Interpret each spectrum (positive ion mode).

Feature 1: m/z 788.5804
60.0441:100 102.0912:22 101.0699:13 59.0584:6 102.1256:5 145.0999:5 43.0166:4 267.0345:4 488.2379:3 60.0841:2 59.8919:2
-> Low-mass fragments fit 101.0699 C4H9N2O+, 60.0441 C2H6NO+. Retention 478 s.

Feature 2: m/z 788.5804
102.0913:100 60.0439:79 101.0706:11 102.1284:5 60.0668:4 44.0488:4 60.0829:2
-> Low-mass fragments fit 102.1284 C6H16N+, 101.0706 C4H9N2O+, 60.0439 C2H6NO+. Retention 480 s.

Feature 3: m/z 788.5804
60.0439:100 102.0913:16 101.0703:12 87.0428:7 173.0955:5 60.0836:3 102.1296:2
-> Low-mass fragments fit 101.0703 C4H9N2O+, 87.0428 C4H7O2+, 60.0439 C2H6NO+. Retention 480 s.

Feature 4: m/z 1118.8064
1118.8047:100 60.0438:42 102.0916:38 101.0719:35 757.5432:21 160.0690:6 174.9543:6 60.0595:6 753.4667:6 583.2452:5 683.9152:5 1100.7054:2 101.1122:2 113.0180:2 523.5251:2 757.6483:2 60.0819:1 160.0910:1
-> Low-mass fragments fit 101.0719 C4H9N2O+, 60.0438 C2H6NO+. Retention 482 s.

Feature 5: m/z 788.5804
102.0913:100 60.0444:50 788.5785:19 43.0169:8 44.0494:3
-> Low-mass fragments fit 60.0444 C2H6NO+, 43.0169 C2H3O+. Retention 484 s.

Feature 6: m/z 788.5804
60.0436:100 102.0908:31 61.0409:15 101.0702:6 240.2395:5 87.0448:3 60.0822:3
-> Low-mass fragments fit 101.0702 C4H9N2O+, 60.0436 C2H6NO+. Retention 484 s.

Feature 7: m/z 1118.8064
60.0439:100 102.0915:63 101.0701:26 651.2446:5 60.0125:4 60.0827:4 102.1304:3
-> Low-mass fragments fit 101.0701 C4H9N2O+, 60.0439 C2H6NO+. Retention 485 s.

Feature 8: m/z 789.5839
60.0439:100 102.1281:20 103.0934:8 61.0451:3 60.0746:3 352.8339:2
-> Low-mass fragments fit 102.1281 C6H16N+, 60.0439 C2H6NO+. Retention 486 s.

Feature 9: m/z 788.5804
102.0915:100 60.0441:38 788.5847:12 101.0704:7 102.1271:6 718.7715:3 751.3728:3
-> Low-mass fragments fit 102.1271 C6H16N+, 101.0704 C4H9N2O+, 60.0441 C2H6NO+. Retention 487 s.

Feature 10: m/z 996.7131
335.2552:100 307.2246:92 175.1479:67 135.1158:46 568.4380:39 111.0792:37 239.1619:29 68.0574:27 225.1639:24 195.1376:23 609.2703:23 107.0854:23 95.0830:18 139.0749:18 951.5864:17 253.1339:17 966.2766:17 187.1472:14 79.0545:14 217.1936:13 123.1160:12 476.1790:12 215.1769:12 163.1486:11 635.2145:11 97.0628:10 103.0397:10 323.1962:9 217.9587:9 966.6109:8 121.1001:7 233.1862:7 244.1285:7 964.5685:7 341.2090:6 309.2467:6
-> Low-mass fragments fit 163.1486 C12H19+, 107.0854 C8H11+, 79.0545 C6H7+. Retention 487 s.

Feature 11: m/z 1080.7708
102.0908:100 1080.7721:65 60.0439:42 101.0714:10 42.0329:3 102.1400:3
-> Low-mass fragments fit 101.0714 C4H9N2O+, 60.0439 C2H6NO+. Retention 488 s.

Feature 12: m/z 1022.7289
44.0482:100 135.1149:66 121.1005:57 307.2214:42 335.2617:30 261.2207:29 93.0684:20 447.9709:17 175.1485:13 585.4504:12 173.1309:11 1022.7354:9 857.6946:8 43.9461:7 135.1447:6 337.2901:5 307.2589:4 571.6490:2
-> Low-mass fragments fit 121.1005 C9H13+, 44.0482 C2H6N+. Retention 490 s.

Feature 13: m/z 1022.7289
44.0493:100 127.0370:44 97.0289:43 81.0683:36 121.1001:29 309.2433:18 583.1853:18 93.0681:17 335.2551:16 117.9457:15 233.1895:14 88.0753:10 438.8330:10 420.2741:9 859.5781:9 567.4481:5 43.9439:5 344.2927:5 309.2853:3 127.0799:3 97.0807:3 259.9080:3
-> Low-mass fragments fit 97.0289 C5H5O2+, 88.0753 C4H10NO+, 44.0493 C2H6N+. Retention 492 s.

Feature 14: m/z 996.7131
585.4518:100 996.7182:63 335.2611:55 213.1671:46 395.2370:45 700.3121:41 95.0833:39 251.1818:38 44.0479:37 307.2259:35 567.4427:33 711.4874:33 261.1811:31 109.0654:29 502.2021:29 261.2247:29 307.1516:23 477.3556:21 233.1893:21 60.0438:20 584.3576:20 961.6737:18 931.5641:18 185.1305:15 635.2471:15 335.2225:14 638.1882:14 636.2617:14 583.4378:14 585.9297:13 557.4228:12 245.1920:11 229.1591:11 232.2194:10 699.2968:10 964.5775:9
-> Neutral losses: H2O + NH3 to 961.6737. Low-mass fragments fit 109.0654 C7H9O+, 60.0438 C2H6NO+. Retention 492 s.

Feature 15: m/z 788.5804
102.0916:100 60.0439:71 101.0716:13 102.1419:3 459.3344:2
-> Low-mass fragments fit 101.0716 C4H9N2O+, 60.0439 C2H6NO+. Retention 494 s.

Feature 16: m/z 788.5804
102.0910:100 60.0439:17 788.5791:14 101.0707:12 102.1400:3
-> Low-mass fragments fit 101.0707 C4H9N2O+, 60.0439 C2H6NO+. Retention 496 s.

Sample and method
Species: Thapsia garganica
Preparation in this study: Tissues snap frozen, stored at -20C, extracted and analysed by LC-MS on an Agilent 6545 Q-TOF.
Data set: Thapsia Chemical Defense
Repository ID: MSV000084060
